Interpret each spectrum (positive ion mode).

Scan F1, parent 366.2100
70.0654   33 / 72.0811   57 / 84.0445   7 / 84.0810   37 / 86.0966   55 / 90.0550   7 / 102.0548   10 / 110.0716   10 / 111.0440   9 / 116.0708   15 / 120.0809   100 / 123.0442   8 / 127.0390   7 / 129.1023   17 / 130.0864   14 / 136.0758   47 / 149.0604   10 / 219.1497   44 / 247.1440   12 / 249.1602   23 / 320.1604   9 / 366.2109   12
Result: Fragments with one fitting formula: 120.0809 C8H10N+, 116.0708 C5H10NO2+, 102.0548 C4H8NO2+, 90.0550 C3H8NO2+, 86.0966 C5H12N+, 84.0810 C5H10N+, 84.0445 C4H6NO+, 72.0811 C4H10N+, 70.0654 C4H8N+. RT = 1.6 min

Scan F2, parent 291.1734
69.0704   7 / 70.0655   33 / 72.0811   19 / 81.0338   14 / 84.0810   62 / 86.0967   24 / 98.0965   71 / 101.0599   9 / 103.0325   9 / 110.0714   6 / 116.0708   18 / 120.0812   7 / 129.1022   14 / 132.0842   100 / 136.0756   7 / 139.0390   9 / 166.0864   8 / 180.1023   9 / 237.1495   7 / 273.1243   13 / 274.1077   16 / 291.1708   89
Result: Candidate ion formulas, none certain: C13H27N2O3S+ (85% of fragment height). The first would be C13H26N2O3S as [M+H]+. Assuming C13H27N2O3S+: main product ions: 180.1023 C10H14NO2+, 139.0390 C7H7O3+, 136.0756 C8H10NO+, 132.0842 C6H14NS+, 129.1022 C6H13N2O+, 120.0812 C8H10N+, 116.0708 C5H10NO2+, 103.0325 C3H7N2S+, 101.0599 C5H9O2+, 98.0965 C6H12N+, 86.0967 C5H12N+, 84.0810 C5H10N+, 81.0338 C5H5O+, 72.0811 C4H10N+, 70.0655 C4H8N+, 69.0704 C5H9+. RT = 1.9 min

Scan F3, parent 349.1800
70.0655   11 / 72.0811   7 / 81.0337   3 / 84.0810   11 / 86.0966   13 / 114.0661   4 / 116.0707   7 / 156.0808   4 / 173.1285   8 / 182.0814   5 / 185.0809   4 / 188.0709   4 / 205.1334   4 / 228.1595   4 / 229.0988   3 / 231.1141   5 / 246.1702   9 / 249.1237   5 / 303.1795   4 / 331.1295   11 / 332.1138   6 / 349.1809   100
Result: Fragments with one fitting formula: 156.0808 C11H10N+, 116.0707 C5H10NO2+, 86.0966 C5H12N+, 84.0810 C5H10N+, 72.0811 C4H10N+, 70.0655 C4H8N+. RT = 1.8 min

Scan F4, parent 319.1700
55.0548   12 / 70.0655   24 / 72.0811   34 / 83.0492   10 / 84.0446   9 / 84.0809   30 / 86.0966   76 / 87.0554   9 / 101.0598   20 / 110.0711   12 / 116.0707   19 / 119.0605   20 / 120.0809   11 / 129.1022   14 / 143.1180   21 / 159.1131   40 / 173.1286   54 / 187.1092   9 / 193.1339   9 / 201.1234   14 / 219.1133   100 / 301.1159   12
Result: Candidate ion formulas, none certain: C14H27N2O4S+ (93% of fragment height). Fragments with one fitting formula: 120.0809 C8H10N+, 116.0707 C5H10NO2+, 87.0554 C3H7N2O+, 86.0966 C5H12N+, 84.0809 C5H10N+, 84.0446 C4H6NO+, 72.0811 C4H10N+, 70.0655 C4H8N+, 55.0548 C4H7+. RT = 1.9 min

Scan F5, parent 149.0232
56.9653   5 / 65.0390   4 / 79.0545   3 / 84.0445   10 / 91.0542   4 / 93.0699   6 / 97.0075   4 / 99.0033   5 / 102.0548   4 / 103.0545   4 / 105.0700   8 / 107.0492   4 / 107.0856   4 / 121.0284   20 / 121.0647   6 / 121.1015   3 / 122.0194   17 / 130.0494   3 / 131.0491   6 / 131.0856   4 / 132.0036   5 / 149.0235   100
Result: The ion is C8H5O3+. RT = 1.7 min

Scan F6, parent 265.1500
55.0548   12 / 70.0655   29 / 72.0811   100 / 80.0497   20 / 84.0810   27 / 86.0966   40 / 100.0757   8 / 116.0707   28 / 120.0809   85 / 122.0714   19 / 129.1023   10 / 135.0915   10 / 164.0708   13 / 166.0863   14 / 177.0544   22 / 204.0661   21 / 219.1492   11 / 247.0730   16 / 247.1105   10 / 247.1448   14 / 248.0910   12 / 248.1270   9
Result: Candidate ion formulas, none certain: C9H21N4O5+ (63% of fragment height). Fragments with one fitting formula: 135.0915 C8H11N2+, 120.0809 C8H10N+, 116.0707 C5H10NO2+, 86.0966 C5H12N+, 84.0810 C5H10N+, 80.0497 C5H6N+, 72.0811 C4H10N+, 70.0655 C4H8N+, 55.0548 C4H7+. RT = 1.6 min

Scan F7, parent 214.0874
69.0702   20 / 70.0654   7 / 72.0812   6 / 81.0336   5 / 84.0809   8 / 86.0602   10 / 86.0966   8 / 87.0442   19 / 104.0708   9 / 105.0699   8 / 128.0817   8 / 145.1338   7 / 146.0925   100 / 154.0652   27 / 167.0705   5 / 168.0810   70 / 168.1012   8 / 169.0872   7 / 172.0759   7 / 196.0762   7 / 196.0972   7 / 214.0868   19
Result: Best ion formula, uncertain: C13H12NO2+. A better scan would help confirm this. RT = 1.8 min

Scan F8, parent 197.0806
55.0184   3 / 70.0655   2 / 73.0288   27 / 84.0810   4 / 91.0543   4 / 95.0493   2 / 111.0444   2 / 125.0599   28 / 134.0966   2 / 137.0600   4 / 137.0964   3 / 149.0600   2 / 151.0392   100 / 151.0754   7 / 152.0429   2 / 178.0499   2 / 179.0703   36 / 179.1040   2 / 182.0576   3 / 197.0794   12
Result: Tentatively beta-Hydroxypropiovanillone, COc1cc(C(=O)CCO)ccc1O (C10H12O4, [M+H]+). Class: Organooxygen compounds. (p = 0.56). RT = 1.8 min.
Peaks:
197.0794 = C10H13O4+ precursor
179.0703 = C10H11O3+ loss of H2O
151.0754 = C9H11O2+ loss of CH2O2
151.0392 = C8H7O3+ loss of C2H6O
137.0600 = C8H9O2+ loss of C2H4O2
125.0599 = C7H9O2+ loss of C3H4O2
73.0288 = C3H5O2+
Possible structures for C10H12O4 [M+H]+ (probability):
beta-Hydroxypropiovanillone, COc1cc(C(=O)CCO)ccc1O 56%
3-hydroxy-1-(3-hydroxy-4-methoxyphenyl)propan-1-one, COc1ccc(C(=O)CCO)cc1O 3%
other 41%

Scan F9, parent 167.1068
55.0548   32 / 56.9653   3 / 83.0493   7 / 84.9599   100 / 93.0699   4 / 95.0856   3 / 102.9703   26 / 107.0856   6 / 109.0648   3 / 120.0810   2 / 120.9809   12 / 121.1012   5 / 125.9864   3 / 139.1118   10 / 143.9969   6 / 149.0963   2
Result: The ion is C10H15O2+. Some main peaks are unassigned, so the spectrum may be mixed. RT = 1.9 min

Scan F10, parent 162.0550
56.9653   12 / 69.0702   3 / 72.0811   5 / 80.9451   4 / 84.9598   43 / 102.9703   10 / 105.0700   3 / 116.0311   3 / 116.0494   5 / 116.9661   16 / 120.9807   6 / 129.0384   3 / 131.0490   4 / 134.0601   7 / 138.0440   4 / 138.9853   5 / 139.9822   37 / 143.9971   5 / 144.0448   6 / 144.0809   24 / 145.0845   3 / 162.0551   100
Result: The ion is C9H8NO2+. A better scan would help confirm this. Some main peaks are unassigned, so the spectrum may be mixed. RT = 1.6 min

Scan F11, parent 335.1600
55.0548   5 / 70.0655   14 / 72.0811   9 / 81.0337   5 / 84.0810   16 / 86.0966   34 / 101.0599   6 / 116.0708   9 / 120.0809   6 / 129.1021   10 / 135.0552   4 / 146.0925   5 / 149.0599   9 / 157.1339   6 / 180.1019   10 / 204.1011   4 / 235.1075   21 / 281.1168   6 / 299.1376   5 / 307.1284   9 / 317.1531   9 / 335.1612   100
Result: Likely formula C17H22N2O5 ([M+H]+, ion C17H23N2O5+). A better scan would help confirm this. (p = 0.76). RT = 1.8 min.
Peaks:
335.1612 = C17H23N2O5+ precursor
307.1284 = C15H19N2O5+ loss of C2H4
299.1376 = C17H19N2O3+ loss of 2 H2O
235.1075 = C12H15N2O3+
204.1011 = C12H14NO2+
180.1019 = C10H14NO2+
157.1339 = C8H17N2O+
149.0599 = C9H9O2+
135.0552 = C7H7N2O+
129.1021 = C6H13N2O+
120.0809 = C8H10N+
116.0708 = C5H10NO2+
101.0599 = C5H9O2+
86.0966 = C5H12N+
84.0810 = C5H10N+
81.0337 = C5H5O+
72.0811 = C4H10N+
70.0655 = C4H8N+
55.0548 = C4H7+

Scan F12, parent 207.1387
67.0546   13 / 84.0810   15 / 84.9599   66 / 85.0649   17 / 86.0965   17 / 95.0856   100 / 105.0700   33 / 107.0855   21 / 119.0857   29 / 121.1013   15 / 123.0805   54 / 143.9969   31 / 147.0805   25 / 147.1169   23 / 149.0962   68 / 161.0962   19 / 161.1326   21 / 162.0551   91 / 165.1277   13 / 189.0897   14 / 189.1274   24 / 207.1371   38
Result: Neutral losses: H2O to 189.1274, CH2O2 to 161.1326, C2H6O to 161.0962, C2H4O2 to 147.1169. Fragments with one fitting formula: 161.1326 C12H17+, 147.1169 C11H15+, 119.0857 C9H11+, 107.0855 C8H11+, 105.0700 C8H9+, 95.0856 C7H11+, 86.0965 C5H12N+, 84.0810 C5H10N+, 67.0546 C5H7+. RT = 1.9 min

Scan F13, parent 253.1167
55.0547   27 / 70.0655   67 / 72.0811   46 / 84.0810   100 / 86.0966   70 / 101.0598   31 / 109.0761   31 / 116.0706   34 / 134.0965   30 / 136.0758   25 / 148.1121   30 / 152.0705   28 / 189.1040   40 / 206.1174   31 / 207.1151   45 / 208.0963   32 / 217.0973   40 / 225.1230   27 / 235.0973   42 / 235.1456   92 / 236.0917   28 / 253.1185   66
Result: Neutral losses: NH3 to 236.0917, CO to 225.1230, 2 H2O to 217.0973, CH3NO to 208.0963. Fragments with one fitting formula: 148.1121 C10H14N+, 134.0965 C9H12N+, 116.0706 C5H10NO2+, 109.0761 C6H9N2+, 86.0966 C5H12N+, 84.0810 C5H10N+, 72.0811 C4H10N+, 70.0655 C4H8N+, 55.0547 C4H7+. RT = 1.7 min

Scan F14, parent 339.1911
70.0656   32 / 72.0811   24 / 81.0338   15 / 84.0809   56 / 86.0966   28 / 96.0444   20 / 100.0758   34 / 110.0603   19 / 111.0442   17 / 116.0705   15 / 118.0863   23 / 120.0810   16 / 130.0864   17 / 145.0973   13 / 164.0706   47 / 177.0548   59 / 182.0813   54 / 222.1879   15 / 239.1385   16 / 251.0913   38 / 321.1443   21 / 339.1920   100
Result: Candidate ion formulas, none certain: C17H27N2O5+ (92% of fragment height). The first would be C17H26N2O5 as [M+H]+. Assuming C17H27N2O5+: assigned ions: 251.0913 C13H15O5+, 239.1385 C12H19N2O3+, 182.0813 C9H12NO3+, 177.0548 C10H9O3+, 164.0706 C9H10NO2+, 145.0973 C6H13N2O2+, 130.0864 C6H12NO2+, 120.0810 C8H10N+, 118.0863 C5H12NO2+, 116.0705 C5H10NO2+, 111.0442 C6H7O2+, 110.0603 C6H8NO+, 100.0758 C5H10NO+, 96.0444 C5H6NO+, 86.0966 C5H12N+, 84.0809 C5H10N+, 81.0338 C5H5O+, 72.0811 C4H10N+, 70.0656 C4H8N+. RT = 1.6 min

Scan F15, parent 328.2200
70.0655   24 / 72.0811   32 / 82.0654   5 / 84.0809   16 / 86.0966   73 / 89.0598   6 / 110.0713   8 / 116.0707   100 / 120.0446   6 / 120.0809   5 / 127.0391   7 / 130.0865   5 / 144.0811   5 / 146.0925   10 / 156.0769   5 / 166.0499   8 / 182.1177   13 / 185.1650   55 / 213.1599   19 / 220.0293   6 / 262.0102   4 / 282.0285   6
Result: [M+H]+ of C16H29N3O4; a weak lead is Leu-Val-Pro, CC(C)CC(N)C(=O)NC(C(=O)N1CCCC1C(=O)O)C(C)C or something close to it. Class: Carboxylic acids and derivatives. (p = 0.52). RT = 1.6 min.
Peaks:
213.1599 = C11H21N2O2+
185.1650 = C10H21N2O+
182.1177 = C10H16NO2+
166.0499 = C8H8NO3+
156.0769 = C6H10N3O2+
146.0925 = C5H12N3O2+
144.0811 = C10H10N+
130.0865 = C6H12NO2+
127.0391 = C6H7O3+
120.0809 = C8H10N+
120.0446 = C7H6NO+
116.0707 = C5H10NO2+
110.0713 = C5H8N3+
86.0966 = C5H12N+
84.0809 = C5H10N+
82.0654 = C5H8N+
72.0811 = C4H10N+
70.0655 = C4H8N+
Possible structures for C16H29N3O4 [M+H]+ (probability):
Ile-Val-Pro, CCC(C)C(N)C(=O)NC(C(=O)N1CCCC1C(=O)O)C(C)C 10%
Val-Ile-Pro, CCC(C)C(NC(=O)C(N)C(C)C)C(=O)N1CCCC1C(=O)O 8%
Leu-Val-Pro, CC(C)CC(N)C(=O)NC(C(=O)N1CCCC1C(=O)O)C(C)C 6%
Val-Leu-Pro, CC(C)CC(NC(=O)C(N)C(C)C)C(=O)N1CCCC1C(=O)O 4%
other 72%

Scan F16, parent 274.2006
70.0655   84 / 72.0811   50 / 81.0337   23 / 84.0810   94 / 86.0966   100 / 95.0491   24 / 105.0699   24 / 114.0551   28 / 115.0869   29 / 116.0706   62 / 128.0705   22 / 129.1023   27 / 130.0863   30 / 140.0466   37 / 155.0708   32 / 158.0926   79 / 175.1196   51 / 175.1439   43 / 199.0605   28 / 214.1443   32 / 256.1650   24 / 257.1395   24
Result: Best ion formula, uncertain: C14H28NO4+. Class: Carboxylic acids and derivatives. (p = 0.65). RT = 1.8 min.
Peaks:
214.1443 = C11H20NO3+ loss of C3H8O
140.0466 = C7H8O3+•
130.0863 = C6H12NO2+
128.0705 = C6H10NO2+
116.0706 = C5H10NO2+
114.0551 = C5H8NO2+
105.0699 = C8H9+
95.0491 = C6H7O+
86.0966 = C5H12N+
84.0810 = C5H10N+
81.0337 = C5H5O+
72.0811 = C4H10N+
70.0655 = C4H8N+

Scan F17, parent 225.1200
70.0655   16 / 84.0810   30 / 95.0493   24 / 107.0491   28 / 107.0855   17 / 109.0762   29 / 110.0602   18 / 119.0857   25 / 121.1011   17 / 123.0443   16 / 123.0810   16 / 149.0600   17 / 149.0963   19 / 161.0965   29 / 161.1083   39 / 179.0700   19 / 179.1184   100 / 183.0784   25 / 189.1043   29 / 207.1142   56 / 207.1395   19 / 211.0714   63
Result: Fragments with one fitting formula: 84.0810 C5H10N+, 70.0655 C4H8N+. RT = 1.8 min

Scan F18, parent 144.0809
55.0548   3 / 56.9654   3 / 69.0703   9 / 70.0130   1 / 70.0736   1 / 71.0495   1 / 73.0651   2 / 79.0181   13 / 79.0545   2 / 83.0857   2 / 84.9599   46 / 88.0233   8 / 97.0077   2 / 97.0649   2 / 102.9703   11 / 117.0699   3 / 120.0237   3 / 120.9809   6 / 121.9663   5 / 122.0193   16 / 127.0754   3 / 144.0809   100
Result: Best ion formula, uncertain: C10H10N+. A better scan would help confirm this. RT = 1.7 min

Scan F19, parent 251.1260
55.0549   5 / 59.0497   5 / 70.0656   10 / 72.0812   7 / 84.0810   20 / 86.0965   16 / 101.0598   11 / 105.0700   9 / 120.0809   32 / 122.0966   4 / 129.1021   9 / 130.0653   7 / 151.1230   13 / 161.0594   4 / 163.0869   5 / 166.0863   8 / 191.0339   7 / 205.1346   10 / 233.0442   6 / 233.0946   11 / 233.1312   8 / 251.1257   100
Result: Fragments with one fitting formula: 130.0653 C9H8N+, 122.0966 C8H12N+, 120.0809 C8H10N+, 105.0700 C8H9+, 86.0965 C5H12N+, 84.0810 C5H10N+, 72.0812 C4H10N+, 70.0656 C4H8N+, 59.0497 C3H7O+, 55.0549 C4H7+. RT = 1.8 min

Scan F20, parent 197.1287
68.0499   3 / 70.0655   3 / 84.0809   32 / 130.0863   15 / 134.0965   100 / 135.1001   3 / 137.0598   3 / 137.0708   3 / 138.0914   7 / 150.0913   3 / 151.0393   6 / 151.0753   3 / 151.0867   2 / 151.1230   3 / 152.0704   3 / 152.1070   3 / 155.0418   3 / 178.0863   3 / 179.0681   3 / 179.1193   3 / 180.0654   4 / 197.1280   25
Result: Tentatively alpha-Amino-1H-pyrrole-1-hexanoic acid, NC(CCCCn1cccc1)C(=O)O (C10H16N2O2, [M+H]+). Class: Carboxylic acids and derivatives. (p = 0.58). RT = 1.6 min.
Peaks:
197.1280 = C10H17N2O2+ precursor
138.0914 = C8H12NO+ loss of C2H5NO
134.0965 = C9H12N+ loss of CH5NO2
130.0863 = C6H12NO2+ loss of C4H5N
84.0809 = C5H10N+
Possible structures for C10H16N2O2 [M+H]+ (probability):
alpha-Amino-1H-pyrrole-1-hexanoic acid, NC(CCCCn1cccc1)C(=O)O 58%
Amyclenomycin, NC1C=CC(CCC(N)C(=O)O)C=C1 6%
other 36%

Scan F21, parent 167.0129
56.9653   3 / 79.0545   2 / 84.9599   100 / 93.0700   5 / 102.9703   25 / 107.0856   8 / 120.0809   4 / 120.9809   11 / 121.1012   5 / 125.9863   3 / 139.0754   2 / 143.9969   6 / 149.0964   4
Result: Likely inorganic or metal-containing ion. (p = 0.80). RT = 1.8 min

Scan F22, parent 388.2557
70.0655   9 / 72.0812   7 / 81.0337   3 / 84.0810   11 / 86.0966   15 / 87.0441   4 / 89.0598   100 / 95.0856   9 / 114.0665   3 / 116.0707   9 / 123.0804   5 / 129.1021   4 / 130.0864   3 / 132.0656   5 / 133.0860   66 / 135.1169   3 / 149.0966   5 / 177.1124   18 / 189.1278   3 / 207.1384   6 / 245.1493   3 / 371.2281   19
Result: [M+NH4]+ of C16H34O9, probably Octaethylene glycol, OCCOCCOCCOCCOCCOCCOCCOCCO. Class: Organooxygen compounds. (p = 0.87). RT = 1.9 min.
Peaks:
371.2281 = C16H35O9+ loss of NH3
207.1384 = C13H19O2+
177.1124 = C8H17O4+
149.0966 = C10H13O+
133.0860 = C6H13O3+
123.0804 = C8H11O+
95.0856 = C7H11+
89.0598 = C4H9O2+
87.0441 = C4H7O2+
Possible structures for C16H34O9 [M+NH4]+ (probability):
Octaethylene glycol, OCCOCCOCCOCCOCCOCCOCCOCCO 87%
other 13%

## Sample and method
Sample origin: Homo sapiens
Acquired on: Q Exactive
Study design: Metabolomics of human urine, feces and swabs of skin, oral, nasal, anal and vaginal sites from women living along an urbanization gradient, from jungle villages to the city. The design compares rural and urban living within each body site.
Extract: ethanol-water (9:1)
Clinical group: healthy
Method: C18 positive ESI, Q Exactive
Material: feces
Data set: Amerindians UrbanizationGradient
Keywords: feces, urine, skin, urban
